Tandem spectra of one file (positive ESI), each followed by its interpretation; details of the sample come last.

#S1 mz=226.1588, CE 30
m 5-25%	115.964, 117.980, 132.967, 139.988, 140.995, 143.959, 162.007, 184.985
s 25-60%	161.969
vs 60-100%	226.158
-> Reads as inorganic or metal-containing ion. The spectrum may be mixed. Retention time: 0.4 min.

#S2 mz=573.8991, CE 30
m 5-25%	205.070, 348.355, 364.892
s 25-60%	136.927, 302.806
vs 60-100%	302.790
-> Reads as inorganic or metal-containing ion. Retention time: 0.4 min.

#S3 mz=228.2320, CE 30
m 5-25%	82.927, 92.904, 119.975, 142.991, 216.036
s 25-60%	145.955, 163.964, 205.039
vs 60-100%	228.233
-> Best ion formula, uncertain: C14H30NO+. This spectrum alone may not be enough to confirm it. Much of the strong signal is not assigned to this ion. The spectrum may be mixed. Retention time: 0.5 min.

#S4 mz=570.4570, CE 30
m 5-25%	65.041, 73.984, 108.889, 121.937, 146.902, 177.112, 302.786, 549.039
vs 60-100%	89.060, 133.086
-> Ion C29H64NO9+, likely [M+NH4]+ of C29H60O9; structure open. A better scan would help confirm this. Retention time: 0.5 min.
Candidates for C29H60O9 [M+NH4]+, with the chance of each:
- CCCCCCCCCCCC(C)OCCOCCOCCOCCOCCOCCOCCOCCO (0.23)
- CCCCCCCCCCCCCOCCOCCOCCOCCOCCOCCOCCOCCO (0.13)
- CCCCCCCCCCC(CC)OCCOCCOCCOCCOCCOCCOCCOCCO (in silico) (0.03)
- CCCCCCC(CCCCCC)OCCOCCOCCOCCOCCOCCOCCOCCO (in silico) (0.03)
- something else (0.58)

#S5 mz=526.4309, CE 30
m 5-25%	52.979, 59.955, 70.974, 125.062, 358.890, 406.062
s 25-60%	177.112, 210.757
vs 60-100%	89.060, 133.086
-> Best ion formula, uncertain: C27H60NO8+. This spectrum alone may not be enough to confirm it. Retention time: 0.5 min.
Candidates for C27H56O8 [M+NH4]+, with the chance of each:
- CCCCCCCCCCCCCOCCOCCOCCOCCOCCOCCOCCO (0.13)
- CC(C)CCCCCCCCCCOCCOCCOCCOCCOCCOCCOCCO (0.10)
- something else (0.77)

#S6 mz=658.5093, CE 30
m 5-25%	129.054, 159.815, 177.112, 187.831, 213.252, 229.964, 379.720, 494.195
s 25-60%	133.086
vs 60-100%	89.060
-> Best ion formula, uncertain: C33H72NO11+. A better scan would help confirm this. Retention time: 0.5 min.
Candidates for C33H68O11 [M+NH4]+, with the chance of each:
- C13-Alcohol-10-ethoxylate, CCCCCCCCCCCCCOCCOCCOCCOCCOCCOCCOCCOCCOCCOCCO (0.19)
- something else (0.81)

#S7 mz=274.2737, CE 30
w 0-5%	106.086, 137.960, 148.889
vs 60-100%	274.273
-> Best ion formula, uncertain: C16H36NO2+. Retention time: 0.5 min.

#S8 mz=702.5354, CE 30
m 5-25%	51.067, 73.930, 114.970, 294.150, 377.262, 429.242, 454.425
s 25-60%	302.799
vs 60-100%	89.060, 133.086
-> Best ion formula, uncertain: C35H76NO12+. Retention time: 0.5 min.

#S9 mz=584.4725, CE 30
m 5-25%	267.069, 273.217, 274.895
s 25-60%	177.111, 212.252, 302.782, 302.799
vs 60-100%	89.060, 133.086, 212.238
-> Best ion formula, uncertain: C30H66NO9+. Retention time: 0.5 min.

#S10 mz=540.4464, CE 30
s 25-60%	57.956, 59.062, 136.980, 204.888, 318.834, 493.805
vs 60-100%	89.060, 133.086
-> Best ion formula, uncertain: C28H62NO8+. Retention time: 0.5 min.
Candidates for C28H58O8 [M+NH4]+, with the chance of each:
- CCCCCCCCCCCCCCOCCOCCOCCOCCOCCOCCOCCO (0.26)
- something else (0.74)

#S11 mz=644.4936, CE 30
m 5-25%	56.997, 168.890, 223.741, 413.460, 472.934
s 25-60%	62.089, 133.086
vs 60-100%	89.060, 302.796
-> Best ion formula, uncertain: C32H70NO11+. Retention time: 0.5 min.

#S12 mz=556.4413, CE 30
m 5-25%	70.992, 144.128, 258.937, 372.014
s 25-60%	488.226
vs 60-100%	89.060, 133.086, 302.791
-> Ion C28H62NO9+, likely [M+NH4]+ of C28H58O9; structure open. Much of the strong signal is not assigned to this ion. Retention time: 0.5 min.

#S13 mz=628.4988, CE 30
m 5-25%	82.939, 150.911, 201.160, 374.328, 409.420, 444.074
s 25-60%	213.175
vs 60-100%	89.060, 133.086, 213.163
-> Best ion formula, uncertain: C32H70NO10+. Retention time: 0.5 min.

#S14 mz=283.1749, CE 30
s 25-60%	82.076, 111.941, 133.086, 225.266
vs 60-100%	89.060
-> [M+H]+ of C12H26O7; a weak lead is Hexaethylene glycol, OCCOCCOCCOCCOCCOCCO or something close to it. Retention time: 0.5 min.
Candidates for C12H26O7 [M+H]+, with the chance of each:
- Hexaethylene glycol, OCCOCCOCCOCCOCCOCCO (0.32)
- something else (0.68)

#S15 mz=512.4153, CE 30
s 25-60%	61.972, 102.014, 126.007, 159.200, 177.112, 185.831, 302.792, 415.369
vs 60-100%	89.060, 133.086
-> Best ion formula, uncertain: C26H58NO8+. Retention time: 0.6 min.
Candidates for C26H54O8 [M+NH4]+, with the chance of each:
- Dodecylheptaglycol, CCCCCCCCCCCCOCCOCCOCCOCCOCCOCCOCCO (0.22)
- something else (0.78)

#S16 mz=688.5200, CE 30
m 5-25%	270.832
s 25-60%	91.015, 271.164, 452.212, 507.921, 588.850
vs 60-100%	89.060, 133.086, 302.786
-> Best ion formula, uncertain: C34H74NO12+. Much of the strong signal is not assigned to this ion. Retention time: 0.6 min.

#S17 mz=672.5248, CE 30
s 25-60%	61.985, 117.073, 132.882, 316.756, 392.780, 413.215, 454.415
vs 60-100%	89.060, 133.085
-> Best ion formula, uncertain: C34H74NO11+. Retention time: 0.6 min.

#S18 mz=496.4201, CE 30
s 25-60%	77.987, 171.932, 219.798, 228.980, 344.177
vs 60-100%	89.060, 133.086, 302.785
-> Best ion formula, uncertain: C26H58NO7+. Much of the strong signal is not assigned to this ion. Retention time: 0.6 min.

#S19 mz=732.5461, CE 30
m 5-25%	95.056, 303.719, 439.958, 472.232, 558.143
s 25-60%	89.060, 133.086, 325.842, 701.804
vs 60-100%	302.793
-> Best ion formula, uncertain: C36H78NO13+. Much of the strong signal is not assigned to this ion. Retention time: 0.6 min.

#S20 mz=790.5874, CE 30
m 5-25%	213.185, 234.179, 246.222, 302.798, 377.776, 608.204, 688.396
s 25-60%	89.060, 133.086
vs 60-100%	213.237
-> Best ion formula, uncertain: C39H84NO14+. This spectrum alone may not be enough to confirm it. Much of the strong signal is not assigned to this ion. Retention time: 0.6 min.

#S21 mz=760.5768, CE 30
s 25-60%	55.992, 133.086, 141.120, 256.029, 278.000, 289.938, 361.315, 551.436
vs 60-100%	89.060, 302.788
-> Best ion formula, uncertain: C38H82NO13+. Retention time: 0.6 min.

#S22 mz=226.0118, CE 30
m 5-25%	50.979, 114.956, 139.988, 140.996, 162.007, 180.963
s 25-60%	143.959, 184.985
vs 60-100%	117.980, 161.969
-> Reads as inorganic or metal-containing ion. The spectrum may be mixed. Retention time: 0.6 min.

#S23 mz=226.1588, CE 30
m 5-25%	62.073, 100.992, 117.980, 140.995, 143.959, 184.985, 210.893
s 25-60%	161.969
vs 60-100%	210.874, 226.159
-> Reads as inorganic or metal-containing ion. The spectrum may be mixed. Retention time: 0.6 min.

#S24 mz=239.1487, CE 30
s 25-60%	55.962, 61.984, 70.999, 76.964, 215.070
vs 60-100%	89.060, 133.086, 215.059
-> Best ion formula, uncertain: C10H23O6+. Much of the strong signal is not assigned to this ion. Retention time: 0.6 min.

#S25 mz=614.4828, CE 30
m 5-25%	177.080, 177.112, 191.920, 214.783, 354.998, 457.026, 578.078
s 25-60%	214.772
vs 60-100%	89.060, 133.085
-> Ion C31H68NO10+, likely [M+NH4]+ of C31H64O10; structure open. Retention time: 0.7 min.
Candidates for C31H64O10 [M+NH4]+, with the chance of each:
- CCCCCCCCCCCCCOCCOCCOCCOCCOCCOCCOCCOCCOCCO (0.17)
- CCCCCCCOCCOCCOCCOCCOCCOCCOCCOCCOCCOCCCCCC (0.03)
- something else (0.80)

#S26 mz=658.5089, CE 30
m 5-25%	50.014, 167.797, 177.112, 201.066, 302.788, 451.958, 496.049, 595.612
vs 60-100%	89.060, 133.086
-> Ion C33H72NO11+, likely [M+NH4]+ of C33H68O11; structure open. Retention time: 0.7 min.
Candidates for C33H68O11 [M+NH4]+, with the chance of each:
- C13-Alcohol-10-ethoxylate, CCCCCCCCCCCCCOCCOCCOCCOCCOCCOCCOCCOCCOCCOCCO (0.30)
- something else (0.70)

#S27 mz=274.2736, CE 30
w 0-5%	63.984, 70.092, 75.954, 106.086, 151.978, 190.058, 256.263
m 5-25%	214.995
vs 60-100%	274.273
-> Best ion formula, uncertain: C16H36NO2+. Retention time: 0.7 min.

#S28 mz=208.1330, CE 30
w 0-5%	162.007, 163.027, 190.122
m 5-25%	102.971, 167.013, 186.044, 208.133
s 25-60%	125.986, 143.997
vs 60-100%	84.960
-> Best ion formula, uncertain: C12H18NO2+. This spectrum alone may not be enough to confirm it. Much of the strong signal is not assigned to this ion. The spectrum may be mixed. Retention time: 0.7 min.

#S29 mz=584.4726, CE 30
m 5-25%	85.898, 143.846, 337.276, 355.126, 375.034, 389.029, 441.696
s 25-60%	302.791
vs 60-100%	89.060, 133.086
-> Best ion formula, uncertain: C30H66NO9+. Much of the strong signal is not assigned to this ion. Retention time: 0.7 min.

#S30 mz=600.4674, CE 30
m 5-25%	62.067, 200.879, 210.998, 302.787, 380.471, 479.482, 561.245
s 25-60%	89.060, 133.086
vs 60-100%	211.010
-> Composition C30H66NO10+; not identified further. Retention time: 0.7 min.

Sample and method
Acquired on: Thermo Q Exactive HF-X Orbitrap
Method: data-dependent MS2, positive mode
Run type: pooled QC
This injection: chromatography: Reversed phase; Thermo Accucore C30 (150 x 2.1mm,2.6um); material: Hep3B Cells
Dataset: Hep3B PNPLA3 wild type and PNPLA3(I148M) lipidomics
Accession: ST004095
